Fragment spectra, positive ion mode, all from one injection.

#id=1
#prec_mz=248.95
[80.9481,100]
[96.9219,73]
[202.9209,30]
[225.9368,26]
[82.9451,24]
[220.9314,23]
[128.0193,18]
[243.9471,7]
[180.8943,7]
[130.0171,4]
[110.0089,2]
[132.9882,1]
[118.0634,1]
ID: Reads as inorganic or metal-containing ion. Estimated probability 0.65. RT = 0.6 min

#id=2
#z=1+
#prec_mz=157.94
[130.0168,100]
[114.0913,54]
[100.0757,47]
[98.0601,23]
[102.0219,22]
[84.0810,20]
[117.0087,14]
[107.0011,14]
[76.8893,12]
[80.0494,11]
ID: No confident formula. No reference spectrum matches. RT = 0.6 min

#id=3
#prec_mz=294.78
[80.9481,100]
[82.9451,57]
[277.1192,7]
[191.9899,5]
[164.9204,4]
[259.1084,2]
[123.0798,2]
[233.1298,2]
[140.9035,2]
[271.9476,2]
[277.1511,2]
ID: Reads as inorganic or metal-containing ion. Estimated probability 0.80. RT = 0.7 min

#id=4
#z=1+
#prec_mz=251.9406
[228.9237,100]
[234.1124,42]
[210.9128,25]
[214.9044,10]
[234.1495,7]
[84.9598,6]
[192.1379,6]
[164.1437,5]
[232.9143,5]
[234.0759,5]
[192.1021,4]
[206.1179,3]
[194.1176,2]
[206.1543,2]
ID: Reads as inorganic or metal-containing ion. Estimated probability 0.80. RT = 0.7 min

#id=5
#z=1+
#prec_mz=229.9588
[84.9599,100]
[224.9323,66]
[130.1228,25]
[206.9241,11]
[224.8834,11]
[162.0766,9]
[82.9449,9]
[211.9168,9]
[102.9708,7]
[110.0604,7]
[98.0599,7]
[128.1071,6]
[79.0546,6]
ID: Reads as inorganic or metal-containing ion. Estimated probability 0.80. RT = 0.7 min

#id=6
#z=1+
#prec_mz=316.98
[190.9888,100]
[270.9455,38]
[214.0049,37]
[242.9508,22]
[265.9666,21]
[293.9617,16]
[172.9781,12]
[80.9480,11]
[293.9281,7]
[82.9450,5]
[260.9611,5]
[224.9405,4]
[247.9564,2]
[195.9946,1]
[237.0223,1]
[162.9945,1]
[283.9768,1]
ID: Reads as inorganic or metal-containing ion. Estimated probability 0.80. RT = 0.7 min

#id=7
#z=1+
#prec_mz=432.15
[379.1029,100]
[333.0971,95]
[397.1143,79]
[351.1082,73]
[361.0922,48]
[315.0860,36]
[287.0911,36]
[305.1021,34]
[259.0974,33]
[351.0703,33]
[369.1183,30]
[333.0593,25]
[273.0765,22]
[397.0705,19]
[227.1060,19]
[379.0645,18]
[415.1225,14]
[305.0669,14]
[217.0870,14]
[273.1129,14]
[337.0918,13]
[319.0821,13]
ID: No confident formula. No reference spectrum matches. RT = 2.1 min

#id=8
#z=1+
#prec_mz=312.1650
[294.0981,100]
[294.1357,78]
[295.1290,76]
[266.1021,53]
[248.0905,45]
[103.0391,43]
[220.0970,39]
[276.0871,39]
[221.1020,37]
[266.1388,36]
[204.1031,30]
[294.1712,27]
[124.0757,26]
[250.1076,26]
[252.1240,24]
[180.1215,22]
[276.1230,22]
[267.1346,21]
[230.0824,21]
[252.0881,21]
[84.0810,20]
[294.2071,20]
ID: Small ions: 103.0391 C4H7O3+, 84.0810 C5H10N+. No confident formula. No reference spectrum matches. RT = 2.6 min

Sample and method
Source given for the study: environmental samples
MS platform: Q Exactive
Material: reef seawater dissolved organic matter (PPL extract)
Setting: coral reef, Moorea
Extract: solid-phase extraction (PPL)
Project: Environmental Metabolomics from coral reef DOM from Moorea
